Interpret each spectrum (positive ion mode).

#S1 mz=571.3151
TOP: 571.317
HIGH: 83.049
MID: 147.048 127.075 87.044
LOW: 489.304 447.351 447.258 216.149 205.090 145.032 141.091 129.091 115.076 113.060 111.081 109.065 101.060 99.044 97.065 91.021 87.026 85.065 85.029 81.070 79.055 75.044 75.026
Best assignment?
Fragments with one fitting formula: 141.091 C8H13O2+, 127.075 C7H11O2+, 115.076 C6H11O2+, 113.060 C6H9O2+, 101.060 C5H9O2+, 97.065 C6H9O+, 87.044 C4H7O2+, 83.049 C5H7O+, 81.070 C6H9+, 75.044 C3H7O2+. RT 4.9 min.

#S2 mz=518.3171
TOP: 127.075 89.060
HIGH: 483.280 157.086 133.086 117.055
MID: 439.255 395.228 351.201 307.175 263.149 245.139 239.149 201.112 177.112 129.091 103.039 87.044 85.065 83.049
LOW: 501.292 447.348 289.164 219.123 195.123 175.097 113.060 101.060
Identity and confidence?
Fragments with one fitting formula: 157.086 C8H13O3+, 133.086 C6H13O3+, 129.091 C7H13O2+, 127.075 C7H11O2+, 117.055 C5H9O3+, 103.039 C4H7O3+, 89.060 C4H9O2+, 87.044 C4H7O2+, 85.065 C5H9O+, 83.049 C5H7O+. Possible markers: 133.086 (polyethylene glycol unit), 89.060 (polyethylene glycol unit). RT 5.0 min.

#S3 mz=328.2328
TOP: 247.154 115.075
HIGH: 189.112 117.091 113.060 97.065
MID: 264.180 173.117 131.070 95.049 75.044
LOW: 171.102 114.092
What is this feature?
Fragments with one fitting formula: 117.091 C6H13O2+, 115.075 C6H11O2+, 113.060 C6H9O2+, 97.065 C6H9O+, 95.049 C6H7O+, 75.044 C3H7O2+. RT 5.0 min.

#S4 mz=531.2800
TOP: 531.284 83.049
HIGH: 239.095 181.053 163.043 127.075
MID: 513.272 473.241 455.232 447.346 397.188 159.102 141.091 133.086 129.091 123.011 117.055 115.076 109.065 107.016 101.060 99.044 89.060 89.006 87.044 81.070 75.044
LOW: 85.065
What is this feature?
Fragments with one fitting formula: 159.102 C8H15O3+, 141.091 C8H13O2+, 133.086 C6H13O3+, 129.091 C7H13O2+, 127.075 C7H11O2+, 117.055 C5H9O3+, 115.076 C6H11O2+, 109.065 C7H9O+, 101.060 C5H9O2+, 99.044 C5H7O2+, 89.060 C4H9O2+, 87.044 C4H7O2+, 83.049 C5H7O+, 81.070 C6H9+, 75.044 C3H7O2+. RT 5.0 min.

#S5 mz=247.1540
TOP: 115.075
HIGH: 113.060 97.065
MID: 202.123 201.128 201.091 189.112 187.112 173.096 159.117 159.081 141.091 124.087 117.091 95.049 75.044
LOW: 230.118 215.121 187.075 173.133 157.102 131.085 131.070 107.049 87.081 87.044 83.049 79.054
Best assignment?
Fragments with one fitting formula: 159.117 C12H15+, 141.091 C8H13O2+, 124.087 C6H10N3+, 117.091 C6H13O2+, 115.075 C6H11O2+, 113.060 C6H9O2+, 97.065 C6H9O+, 75.044 C3H7O2+. RT 5.0 min.

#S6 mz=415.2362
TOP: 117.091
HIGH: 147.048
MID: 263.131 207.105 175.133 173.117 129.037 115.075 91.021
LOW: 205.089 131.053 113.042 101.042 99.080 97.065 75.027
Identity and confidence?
Fragments with one fitting formula: 173.117 C9H17O3+, 117.091 C6H13O2+, 115.075 C6H11O2+. RT 5.0 min.

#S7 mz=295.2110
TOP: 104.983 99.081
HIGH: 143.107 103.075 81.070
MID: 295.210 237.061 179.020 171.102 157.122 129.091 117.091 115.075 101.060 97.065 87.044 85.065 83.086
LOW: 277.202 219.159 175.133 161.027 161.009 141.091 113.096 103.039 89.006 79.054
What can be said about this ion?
Fragments with one fitting formula: 117.091 C6H13O2+, 103.075 C5H11O2+, 99.081 C6H11O+, 87.044 C4H7O2+, 85.065 C5H9O+, 83.086 C6H11+, 81.070 C6H9+. RT 5.0 min.

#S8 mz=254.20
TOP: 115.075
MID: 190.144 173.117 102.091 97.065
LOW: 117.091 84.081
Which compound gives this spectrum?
No confident match or formula. RT 5.0 min.

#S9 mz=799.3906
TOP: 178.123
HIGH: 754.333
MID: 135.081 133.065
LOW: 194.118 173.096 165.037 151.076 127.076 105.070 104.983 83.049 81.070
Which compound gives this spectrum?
Fragments with one fitting formula: 135.081 C9H11O+. RT 5.1 min.

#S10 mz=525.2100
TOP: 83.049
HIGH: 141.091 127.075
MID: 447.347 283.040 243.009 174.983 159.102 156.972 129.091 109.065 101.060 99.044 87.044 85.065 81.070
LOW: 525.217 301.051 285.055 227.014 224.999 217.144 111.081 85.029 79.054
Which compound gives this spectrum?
Fragments with one fitting formula: 159.102 C8H15O3+, 141.091 C8H13O2+, 129.091 C7H13O2+, 127.075 C7H11O2+, 109.065 C7H9O+, 101.060 C5H9O2+, 99.044 C5H7O2+, 87.044 C4H7O2+, 85.065 C5H9O+, 83.049 C5H7O+, 81.070 C6H9+. RT 5.1 min.

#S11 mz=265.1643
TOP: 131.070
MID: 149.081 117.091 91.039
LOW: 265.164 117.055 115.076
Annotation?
Fragments with one fitting formula: 149.081 C6H13O4+, 131.070 C6H11O3+, 117.091 C6H13O2+, 91.039 C3H7O3+. RT 5.1 min.

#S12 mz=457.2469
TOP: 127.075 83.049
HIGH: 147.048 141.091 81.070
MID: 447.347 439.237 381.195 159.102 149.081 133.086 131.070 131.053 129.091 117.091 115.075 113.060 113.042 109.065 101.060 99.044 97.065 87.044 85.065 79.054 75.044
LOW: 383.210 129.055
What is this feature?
Fragments with one fitting formula: 159.102 C8H15O3+, 149.081 C6H13O4+, 141.091 C8H13O2+, 133.086 C6H13O3+, 131.070 C6H11O3+, 129.091 C7H13O2+, 127.075 C7H11O2+, 117.091 C6H13O2+, 115.075 C6H11O2+, 113.060 C6H9O2+, 109.065 C7H9O+, 101.060 C5H9O2+, 99.044 C5H7O2+, 97.065 C6H9O+, 87.044 C4H7O2+, 85.065 C5H9O+, 83.049 C5H7O+, 81.070 C6H9+, 79.054 C6H7+, 75.044 C3H7O2+. RT 5.1 min.

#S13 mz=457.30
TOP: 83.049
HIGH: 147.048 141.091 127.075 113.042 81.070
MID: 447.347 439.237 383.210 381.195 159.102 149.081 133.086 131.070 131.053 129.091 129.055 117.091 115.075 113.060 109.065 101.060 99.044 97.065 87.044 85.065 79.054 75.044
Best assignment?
Fragments with one fitting formula: 159.102 C8H15O3+, 149.081 C6H13O4+, 141.091 C8H13O2+, 133.086 C6H13O3+, 131.070 C6H11O3+, 129.091 C7H13O2+, 129.055 C6H9O3+, 127.075 C7H11O2+, 117.091 C6H13O2+, 115.075 C6H11O2+, 113.060 C6H9O2+, 109.065 C7H9O+, 101.060 C5H9O2+, 99.044 C5H7O2+, 97.065 C6H9O+, 87.044 C4H7O2+, 85.065 C5H9O+, 83.049 C5H7O+, 81.070 C6H9+, 79.054 C6H7+, 75.044 C3H7O2+. RT 5.1 min.

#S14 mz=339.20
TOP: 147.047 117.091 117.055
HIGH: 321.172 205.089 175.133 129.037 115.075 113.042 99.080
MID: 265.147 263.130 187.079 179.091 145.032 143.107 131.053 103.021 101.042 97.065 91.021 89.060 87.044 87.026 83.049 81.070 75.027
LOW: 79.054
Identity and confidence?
Fragments with one fitting formula: 143.107 C8H15O2+, 117.091 C6H13O2+, 117.055 C5H9O3+, 115.075 C6H11O2+, 99.080 C6H11O+, 97.065 C6H9O+, 89.060 C4H9O2+, 87.044 C4H7O2+, 83.049 C5H7O+, 81.070 C6H9+. RT 5.1 min.

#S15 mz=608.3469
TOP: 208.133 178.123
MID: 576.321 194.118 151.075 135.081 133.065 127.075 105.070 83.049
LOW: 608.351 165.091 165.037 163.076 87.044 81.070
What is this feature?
Fragments with one fitting formula: 135.081 C9H11O+, 127.075 C7H11O2+, 105.070 C8H9+, 83.049 C5H7O+. RT 5.1 min.

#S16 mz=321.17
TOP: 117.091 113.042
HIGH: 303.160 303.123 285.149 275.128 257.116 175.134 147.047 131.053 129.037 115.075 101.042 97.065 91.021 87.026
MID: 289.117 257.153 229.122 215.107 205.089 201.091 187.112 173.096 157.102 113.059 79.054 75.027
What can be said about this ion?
Fragments with one fitting formula: 157.102 C12H13+, 117.091 C6H13O2+, 115.075 C6H11O2+, 113.059 C6H9O2+, 97.065 C6H9O+, 79.054 C6H7+. RT 5.2 min.

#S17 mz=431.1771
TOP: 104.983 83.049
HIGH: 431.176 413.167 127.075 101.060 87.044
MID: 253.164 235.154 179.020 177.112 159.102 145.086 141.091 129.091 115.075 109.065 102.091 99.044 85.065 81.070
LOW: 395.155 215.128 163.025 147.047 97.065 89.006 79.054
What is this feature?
Fragments with one fitting formula: 159.102 C8H15O3+, 145.086 C7H13O3+, 141.091 C8H13O2+, 129.091 C7H13O2+, 127.075 C7H11O2+, 115.075 C6H11O2+, 109.065 C7H9O+, 102.091 C5H12NO+, 101.060 C5H9O2+, 99.044 C5H7O2+, 87.044 C4H7O2+, 85.065 C5H9O+, 83.049 C5H7O+, 81.070 C6H9+. RT 5.2 min.

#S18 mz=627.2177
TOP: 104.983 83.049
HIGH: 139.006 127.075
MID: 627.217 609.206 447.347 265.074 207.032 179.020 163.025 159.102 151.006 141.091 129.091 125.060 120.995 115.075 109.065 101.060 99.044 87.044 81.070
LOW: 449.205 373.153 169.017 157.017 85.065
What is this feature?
Fragments with one fitting formula: 159.102 C8H15O3+, 141.091 C8H13O2+, 129.091 C7H13O2+, 127.075 C7H11O2+, 125.060 C7H9O2+, 115.075 C6H11O2+, 109.065 C7H9O+, 101.060 C5H9O2+, 99.044 C5H7O2+, 87.044 C4H7O2+, 83.049 C5H7O+, 81.070 C6H9+. RT 5.2 min.

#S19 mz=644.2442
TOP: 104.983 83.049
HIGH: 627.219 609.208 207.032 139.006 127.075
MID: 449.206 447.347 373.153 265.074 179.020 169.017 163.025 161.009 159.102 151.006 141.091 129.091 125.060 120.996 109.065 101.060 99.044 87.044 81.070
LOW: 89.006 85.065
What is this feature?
Fragments with one fitting formula: 159.102 C8H15O3+, 141.091 C8H13O2+, 129.091 C7H13O2+, 127.075 C7H11O2+, 125.060 C7H9O2+, 109.065 C7H9O+, 101.060 C5H9O2+, 99.044 C5H7O2+, 87.044 C4H7O2+, 83.049 C5H7O+, 81.070 C6H9+. RT 5.2 min.

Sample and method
Source given for the study: environmental samples
Mass spectrometer: Q Exactive
Preparation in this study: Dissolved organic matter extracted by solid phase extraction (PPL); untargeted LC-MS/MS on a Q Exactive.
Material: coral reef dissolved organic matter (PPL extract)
Extract: solid phase extraction PPL
Setting: coral reef incubation experiment
Project: Coral reef DOM - REACTOME Hawaii 2017
Accession: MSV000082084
